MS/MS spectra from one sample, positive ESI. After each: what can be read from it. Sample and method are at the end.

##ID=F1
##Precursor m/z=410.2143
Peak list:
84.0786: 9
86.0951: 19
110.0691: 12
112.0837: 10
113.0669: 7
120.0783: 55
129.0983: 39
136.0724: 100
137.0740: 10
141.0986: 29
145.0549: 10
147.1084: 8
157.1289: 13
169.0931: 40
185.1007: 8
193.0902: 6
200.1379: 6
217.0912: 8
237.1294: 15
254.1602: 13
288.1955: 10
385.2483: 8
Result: Fragments with one fitting formula: 86.0951 C5H12N+. Often a marker: 86.0951 (leucine or isoleucine immonium); isomers are possible. No confident formula. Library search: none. tR 3.3 min.

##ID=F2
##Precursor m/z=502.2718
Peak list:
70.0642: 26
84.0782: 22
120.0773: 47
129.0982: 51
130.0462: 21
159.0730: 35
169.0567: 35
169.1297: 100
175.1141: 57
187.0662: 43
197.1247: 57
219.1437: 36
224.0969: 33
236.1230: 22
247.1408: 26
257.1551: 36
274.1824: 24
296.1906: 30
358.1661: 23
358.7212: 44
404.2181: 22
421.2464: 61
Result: Fragments with one fitting formula: 70.0642 C4H8N+. Often a marker: 70.0642 (proline immonium); isomers are possible. No confident formula. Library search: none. tR 3.2 min.

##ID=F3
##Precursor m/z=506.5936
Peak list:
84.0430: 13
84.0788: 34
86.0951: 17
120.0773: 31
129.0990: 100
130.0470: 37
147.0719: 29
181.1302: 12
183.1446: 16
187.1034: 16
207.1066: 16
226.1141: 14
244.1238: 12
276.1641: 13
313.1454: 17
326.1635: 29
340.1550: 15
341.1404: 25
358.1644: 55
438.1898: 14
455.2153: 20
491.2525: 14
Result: Fragments with one fitting formula: 86.0951 C5H12N+. Often a marker: 86.0951 (leucine or isoleucine immonium); isomers are possible. No confident formula. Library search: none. tR 3.2 min.

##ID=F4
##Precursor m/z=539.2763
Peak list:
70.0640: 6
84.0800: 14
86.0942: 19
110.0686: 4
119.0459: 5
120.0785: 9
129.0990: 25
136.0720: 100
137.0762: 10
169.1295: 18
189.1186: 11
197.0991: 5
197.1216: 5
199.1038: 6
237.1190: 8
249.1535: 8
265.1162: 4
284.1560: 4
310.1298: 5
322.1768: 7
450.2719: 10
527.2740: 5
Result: Fragments with one fitting formula: 84.0800 C5H10N+, 70.0640 C4H8N+. No confident formula. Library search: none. tR 3.2 min.

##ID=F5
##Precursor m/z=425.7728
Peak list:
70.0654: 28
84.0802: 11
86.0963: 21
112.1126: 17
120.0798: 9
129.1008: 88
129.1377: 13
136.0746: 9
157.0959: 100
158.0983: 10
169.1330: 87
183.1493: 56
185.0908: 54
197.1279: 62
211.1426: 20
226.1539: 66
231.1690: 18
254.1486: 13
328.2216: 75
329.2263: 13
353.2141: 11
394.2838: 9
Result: Fragments with one fitting formula: 129.1377 C7H17N2+, 112.1126 C7H14N+, 86.0963 C5H12N+, 84.0802 C5H10N+, 70.0654 C4H8N+. Often a marker: 86.0963 (leucine or isoleucine immonium), 70.0654 (proline immonium); isomers are possible. No confident formula. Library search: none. tR 3.3 min.

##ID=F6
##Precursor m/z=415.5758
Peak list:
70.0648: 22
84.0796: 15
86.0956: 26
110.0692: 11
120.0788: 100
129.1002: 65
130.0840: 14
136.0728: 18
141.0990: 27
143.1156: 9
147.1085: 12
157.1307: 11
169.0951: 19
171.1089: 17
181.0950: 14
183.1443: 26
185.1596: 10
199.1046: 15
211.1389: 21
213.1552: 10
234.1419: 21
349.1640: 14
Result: Fragments with one fitting formula: 86.0956 C5H12N+, 84.0796 C5H10N+, 70.0648 C4H8N+. Often a marker: 86.0956 (leucine or isoleucine immonium), 84.0796 (lysine or pipecolate immonium), 70.0648 (proline immonium); isomers are possible. No confident formula. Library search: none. tR 3.3 min.

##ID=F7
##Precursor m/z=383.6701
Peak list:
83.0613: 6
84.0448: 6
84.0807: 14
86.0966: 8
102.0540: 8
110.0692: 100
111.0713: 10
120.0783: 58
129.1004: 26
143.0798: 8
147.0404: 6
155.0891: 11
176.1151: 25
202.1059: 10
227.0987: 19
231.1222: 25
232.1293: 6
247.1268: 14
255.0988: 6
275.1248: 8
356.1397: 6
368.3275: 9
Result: Fragments with one fitting formula: 102.0540 C4H8NO2+, 86.0966 C5H12N+, 84.0807 C5H10N+, 84.0448 C4H6NO+, 83.0613 C4H7N2+. No confident formula. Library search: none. tR 3.3 min.

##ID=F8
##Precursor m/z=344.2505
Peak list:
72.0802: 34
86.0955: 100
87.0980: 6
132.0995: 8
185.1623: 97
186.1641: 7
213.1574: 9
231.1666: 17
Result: Fragments with one fitting formula: 86.0955 C5H12N+, 72.0802 C4H10N+. Often a marker: 86.0955 (leucine or isoleucine immonium); isomers are possible. No confident formula. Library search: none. tR 3.3 min.

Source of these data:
Source: Solanum tuberosum
Mass spectrometer: maXis
Study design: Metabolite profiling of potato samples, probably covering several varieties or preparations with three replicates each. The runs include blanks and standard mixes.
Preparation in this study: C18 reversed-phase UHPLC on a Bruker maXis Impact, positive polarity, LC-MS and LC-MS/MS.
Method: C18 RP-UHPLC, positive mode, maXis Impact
Data set: Food potato 2018
